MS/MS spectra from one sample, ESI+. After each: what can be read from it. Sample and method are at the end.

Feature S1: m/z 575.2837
Large: 399.251 [C25H35O4+ (loss of C4H9NaO6)]
Medium: 400.253,437.189,575.281 [C29H44NaO10+ (precursor)]
Small: 151.074 [C9H11O2+],199.018,249.182,438.196
Call: Ion formula probably C29H44NaO10+. This scan alone may not settle the call. (p = 0.72). tR 5.8 min.

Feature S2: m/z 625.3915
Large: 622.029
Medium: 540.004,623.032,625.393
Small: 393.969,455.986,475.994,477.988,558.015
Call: Ion formula probably C34H57O10+. This spectrum alone may not be enough to confirm it. Much of the strong signal is not assigned to this ion. tR 6.7 min.

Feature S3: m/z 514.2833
Large: 126.021 [C2H8NO3S+],335.237,353.247
Medium: 208.063 [C7H14NO4S+],213.162 [C16H21+],227.142 [C16H19O+],253.155 [C18H21O+],307.241,317.225,336.240,337.251,354.251,460.252,461.252,462.267,478.262 [C26H40NO5S+ (loss of 2 H2O)],479.265,496.272 [C26H42NO6S+ (loss of H2O)]
Call: [M+H]+ of C26H43NO7S; best candidate, uncertain: 7-oxo-taurodeoxycholate, CC(CCC(=O)NCCS(=O)(=O)O)C1CCC2C3C(=O)CC4CC(O)CCC4(C)C3CC(O)C12C. Class: Steroids and steroid derivatives. (p = 0.69). tR 4.1 min.
Possible structures for C26H43NO7S [M+H]+ (probability): 7-oxo-taurodeoxycholate, CC(CCC(=O)NCCS(=O)(=O)O)C1CCC2C3C(=O)CC4CC(O)CCC4(C)C3CC(O)C12C 0.69; something else 0.31

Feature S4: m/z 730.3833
Large: 126.020 [C2H8NO3S+],151.074 [C9H11O2+]
Medium: 175.074 [C11H11O2+],175.110 [C12H15O+],191.104 [C12H15O2+],205.121 [C13H17O2+],217.084 [C13H13O3+],247.096,291.086,404.281 [C21H42NO4S+],405.287,411.324,416.281 [C22H42NO4S+],417.287,429.336,430.338,536.336,554.351
Call: Ion C36H60NO12S+, likely [M+H]+ of C36H59NO12S; structure open. (p = 0.72). tR 5.9 min.
Possible structures for C36H59NO12S [M+H]+ (probability): Cc1c(OC2OC(C(=O)O)C(O)C(O)C2O)cc2c(c1C)OC(C)(CCCC(C)CCCC(C)CCCC(C)C(=O)NCCS(=O)(=O)O)CC2 (in silico) 0.17; something else 0.83

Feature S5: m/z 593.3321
Large: 343.165,344.169
Medium: 591.320
Small: 288.135,345.176,466.229 [C26H32N3O5+ (loss of C7H13NO)],467.240 [C28H35O6+ (loss of C5H10N4)],468.249,469.257,470.261,552.229,554.243,555.254,570.242,593.333 [C33H45N4O6+ (precursor)]
Call: Ion C33H45N4O6+, likely [M+H]+ of C33H44N4O6; structure open. (p = 0.86). tR 4.2 min.
Possible structures for C33H44N4O6 [M+H]+ (probability): CCC1=C(C)C(=O)NC1CC1=NC(=Cc2[nH]c(CC3NC(=O)C(CC)C3C)c(C)c2CCC(=O)O)C(CCC(=O)O)=C1C (in silico) 0.12; CCC=C(C)C(Cc1[nH]c(C=C2N=C(CC3NC(=O)C(C)=C3CC)C(C)=C2CCC(=O)O)c(CCC(=O)O)c1C)NC=O 0.04; something else 0.84

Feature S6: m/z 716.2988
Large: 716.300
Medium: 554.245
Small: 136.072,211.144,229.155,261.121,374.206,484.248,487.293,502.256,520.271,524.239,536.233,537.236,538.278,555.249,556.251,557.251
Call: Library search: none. No formula scored well. Neutral losses: C6H10O5 to 554.245, C6H12O6 to 536.233. tR 4.2 min.

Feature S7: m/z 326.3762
Large: 326.377 [C22H48N+ (precursor)]
Medium: 186.222 [C12H28N+ (loss of C10H20)]
Small: 184.206
Call: [M]+ of C22H48N; a weak lead is Didecyl-dimethylammonium, CCCCCCCCCC[N+](C)(C)CCCCCCCCCC or something close to it. Class: Organonitrogen compounds. This scan alone may not settle the call. (p = 0.60). tR 7.6 min.
Possible structures for C22H48N [M]+ (probability): Didecyl-dimethylammonium, CCCCCCCCCC[N+](C)(C)CCCCCCCCCC 0.60; something else 0.40

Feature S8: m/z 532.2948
Large: 126.020 [C2H8NO3S+],478.262
Medium: 148.002,197.132 [C15H17+],199.147 [C15H19+],213.163 [C16H21+],224.056 [C7H14NO5S+],253.195,307.241,335.235,411.250 [C23H39O4S+ (loss of C3H7NO4)],460.250 [C26H38NO4S+ (loss of H8O4)],479.264
Small: 159.115 [C12H15+],325.251,350.141,353.246,480.262 [C22H42NO8S+ (loss of C4H4)]
Call: Ion C26H46NO8S+, likely [M+H]+ of C26H45NO8S; structure open. Class: Steroids and steroid derivatives. (p = 0.93). tR 4.1 min.
Possible structures for C26H45NO8S [M+H]+ (probability): CC(CC(O)C(=O)NCCS(=O)(=O)O)C1CCC2C3C(O)CC4CC(O)CCC4(C)C3CC(O)C12C 0.45; CC(CC(O)C(=O)NCCS(=O)(=O)O)C1CC(O)C2C3C(O)CC4CC(O)CCC4(C)C3CCC12C 0.07; something else 0.48

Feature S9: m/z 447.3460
Large: 151.073 [C9H11O2+]
Medium: 152.078,191.104 [C12H15O2+]
Small: 177.091 [C11H13O2+],205.123,429.339
Call: Ion formula probably C28H47O4+. This ion alone may not settle the call. (p = 0.63). tR 7.1 min.

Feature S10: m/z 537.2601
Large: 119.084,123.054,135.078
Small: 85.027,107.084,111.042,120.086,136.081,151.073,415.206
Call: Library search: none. No formula scored well. Fragments with one fitting formula: 119.084 C9H11+, 107.084 C8H11+. tR 5.8 min.

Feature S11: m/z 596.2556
Large: 337.252,462.267
Medium: 126.020 [C2H8NO3S+],208.063 [C7H14NO4S+],227.142 [C16H19O+],319.241,338.255,463.270,593.326,594.328
Small: 159.116 [C12H15+],199.148 [C15H19+],209.131 [C16H17+],213.162 [C16H21+],227.177 [C17H23+],241.195,464.269,480.276
Call: [M+H]+ of C26H45NO10S2; a weak lead is 3-Sulfocholyltaurine, CC(CCC(=O)NCCS(=O)(=O)O)C1CCC2C3C(O)CC4CC(OS(=O)(=O)O)CCC4(C)C3CC(O)C12C or something close to it. Class: Steroids and steroid derivatives. (p = 0.52). tR 3.9 min.
Possible structures for C26H45NO10S2 [M+H]+ (probability): 3-Sulfocholyltaurine, CC(CCC(=O)NCCS(=O)(=O)O)C1CCC2C3C(O)CC4CC(OS(=O)(=O)O)CCC4(C)C3CC(O)C12C 0.40; CC(CCC(=O)NCCS(=O)(=O)O)C1CCC2C3C(OS(=O)(=O)O)CC4CC(O)CCC4(C)C3CC(O)C12C 0.13; CC(CCC(=O)NCCS(=O)(=O)O)C1CCC2C3C(OS(=O)(=O)O)C(O)C4CC(O)CCC4(C)C3CCC12C 0.06; something else 0.41

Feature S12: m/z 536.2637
Large: 148.002,337.252,462.267 [C26H40NO4S+ (loss of H3NaO3)],484.247
Medium: 126.021 [C2H8NO3S+],208.063 [C7H14NO4S+],319.241,338.254,395.254,411.248,413.266,463.271,480.275,485.252,500.214,502.261,518.226,520.260
Call: [M+Na]+ of C26H43NO7S; a weak lead is CC(CCC(=O)NCCS(=O)(=O)O)C1CCC2C3C(O)CC4CC(O)CCC4(C)C3CC(=O)C12C or something close to it. (p = 0.58). tR 4.3 min.

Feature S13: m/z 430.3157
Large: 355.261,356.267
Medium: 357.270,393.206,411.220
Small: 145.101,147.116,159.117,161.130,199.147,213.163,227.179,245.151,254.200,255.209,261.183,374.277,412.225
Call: Composition C23H44NO6+; not identified further. This scan alone may not settle the call. Much of the strong signal is not assigned to this ion. tR 5.2 min.

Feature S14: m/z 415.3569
Large: 151.074 [C9H11O2+]
Medium: 152.078,191.105 [C12H15O2+]
Small: 176.080,177.088 [C11H13O2+],192.111,205.119 [C13H17O2+]
Call: Ion C28H47O2+, likely [M+H]+ of C28H46O2; structure open. Class: Prenol lipids. (p = 0.70). tR 7.2 min.
Possible structures for C28H46O2 [M+H]+ (probability): CC(C)=CCCC(C)CCCC(C)CCCC1(C)CCc2cc(O)c(C)c(C)c2O1 0.21; CC(C)=CCCC(C)CCCC(C)CCCC1(C)CCc2c(C)c(O)cc(C)c2O1 0.13; something else 0.66

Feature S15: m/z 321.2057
Large: 165.090 [C10H13O2+ (loss of C9H16O2)]
Medium: 137.095 [C9H13O+ (loss of C10H16O3)],166.092
Small: 149.093,151.076
Call: [M+H]+ of C19H28O4; best candidate, uncertain: 5'-Carboxy-alpha-chromanol, Cc1c(C)c2c(c(C)c1O)CCC(C)(CCCC(C)C(=O)O)O2. (p = 0.62). tR 4.7 min.
Possible structures for C19H28O4 [M+H]+ (probability): 5'-Carboxy-alpha-chromanol, Cc1c(C)c2c(c(C)c1O)CCC(C)(CCCC(C)C(=O)O)O2 0.62; Cc1c(C)c2c(c(C)c1O)CCC(C)(CCC(=O)OC(C)C)O2 0.05; something else 0.33

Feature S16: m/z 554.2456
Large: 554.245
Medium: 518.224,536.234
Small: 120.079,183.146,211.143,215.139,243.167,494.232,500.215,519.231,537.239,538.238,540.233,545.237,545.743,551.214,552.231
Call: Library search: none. Candidate ion formulas, none certain: C29H36N3O8+, score 0.09; C27H37N3NaO8+, score 0.09. Neutral losses: H2O to 536.234. tR 4.0 min.

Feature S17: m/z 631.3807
Large: 455.349
Medium: 456.353,631.381 [C34H56NaO9+ (precursor)]
Small: 151.075 [C9H11O2+],199.020 [C6H8NaO6+],457.354,613.375
Call: Ion C34H56NaO9+, likely [M+Na]+ of C34H56O9; structure open. (p = 0.85). tR 7.2 min.

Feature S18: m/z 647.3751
Large: 471.344
Medium: 472.347,647.380
Small: 151.074 [C9H11O2+],473.351
Call: Ion C34H56NaO10+, likely [M+Na]+ of C34H56O10; structure open. (p = 0.87). tR 6.4 min.

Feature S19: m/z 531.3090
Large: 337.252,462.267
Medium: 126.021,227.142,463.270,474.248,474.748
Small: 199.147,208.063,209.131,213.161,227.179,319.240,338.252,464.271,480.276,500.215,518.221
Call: Ion formula probably C26H47N2O7S+. This ion alone may not settle the call. tR 4.3 min.

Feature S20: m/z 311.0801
Large: 156.075 [C6H10N3O2+ (*Nc1cc(OC)nc(OC)n1)]
Medium: 92.049 [C6H6N+ (*c1ccc(N)cc1)],108.043 [C6H6NO+],154.060 [C6H8N3O2+ (*Nc1cc(OC)nc(OC)n1)],156.009 [C6H6NO2S+ (*S(=O)(=O)c1ccc(N)cc1)],245.101 [C12H13N4O2+ (loss of H2O2S)],311.080 [C12H15N4O4S+ (precursor)]
Small: 109.047,127.050 [C5H7N2O2+ (loss of C7H8N2O2S)],141.053,155.068,157.013,157.048,157.078,173.056,218.022 [C6H8N3O4S+ (*S(=O)(=O)Nc1cc(OC)nc(OC)n1)],230.078
Call: [M+H]+ of C12H14N4O4S, probably Sulfadimethoxine, COc1cc(NS(=O)(=O)c2ccc(N)cc2)nc(OC)n1. Class: Benzene and substituted derivatives. (p = 0.79). tR 3.9 min.
Possible structures for C12H14N4O4S [M+H]+ (probability): Sulfadimethoxine, COc1cc(NS(=O)(=O)c2ccc(N)cc2)nc(OC)n1 0.79; sulphamoprine, COc1cc(OC)nc(NS(=O)(=O)c2ccc(N)cc2)n1 0.09; Sulfadoxine, COc1ncnc(NS(=O)(=O)c2ccc(N)cc2)c1OC 0.05; something else 0.07

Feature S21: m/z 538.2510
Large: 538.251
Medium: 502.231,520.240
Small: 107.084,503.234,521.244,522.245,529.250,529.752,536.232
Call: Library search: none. Candidate ion formulas, none certain: C34H37NO3P+, score 0.65; C27H37N3NaO7+, score 0.31. The first would be C34H36NO3P as [M+H]+. Neutral losses: H2O to 520.240. tR 4.8 min.

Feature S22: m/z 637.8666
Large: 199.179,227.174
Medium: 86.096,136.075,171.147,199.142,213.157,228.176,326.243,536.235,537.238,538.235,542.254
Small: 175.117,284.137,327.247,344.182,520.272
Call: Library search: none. No formula scored well. Fragments with one fitting formula: 86.096 C5H12N+. Often a marker: 86.096 (leucine or isoleucine immonium); isomers are possible. tR 3.9 min.

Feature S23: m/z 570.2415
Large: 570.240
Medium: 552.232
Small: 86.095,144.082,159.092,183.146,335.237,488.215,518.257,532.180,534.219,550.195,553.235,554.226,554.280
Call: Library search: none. No formula scored well. Neutral losses: 2 H2O to 534.219. Fragments with one fitting formula: 86.095 C5H12N+. tR 4.1 min.

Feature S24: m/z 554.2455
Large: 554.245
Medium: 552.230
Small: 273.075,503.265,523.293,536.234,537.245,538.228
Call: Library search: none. Candidate ion formulas, none certain: C29H36N3O8+, score 0.08. Neutral losses: H2O to 536.234. tR 4.5 min.

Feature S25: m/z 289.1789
Large: 151.073 [C9H11O2+ (loss of C9H14O)],177.090 [C11H13O2+ (loss of C7H12O)],191.106 [C12H15O2+ (loss of C6H10O)]
Medium: 135.078,152.079,163.109,173.096,176.082 [C11H12O2+•],189.088,190.095,202.096 [C13H14O2+•],203.106 [C13H15O2+ (loss of C5H10O)],205.120 [C13H17O2+ (loss of C5H8O)],215.105 [C14H15O2+ (loss of C4H10O)],256.142 [C17H20O2+•]
Small: 123.079 [C8H11O+ (loss of C10H14O2)],163.072,192.109
Call: Ion C18H25O3+, likely [M+H]+ of C18H24O3; structure open. (p = 0.87). tR 4.5 min.

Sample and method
Source: Mus musculus
MS platform: impact
Method: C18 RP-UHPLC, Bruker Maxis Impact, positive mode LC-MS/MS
Keywords: GNPS, Metabolomics, mus musculus
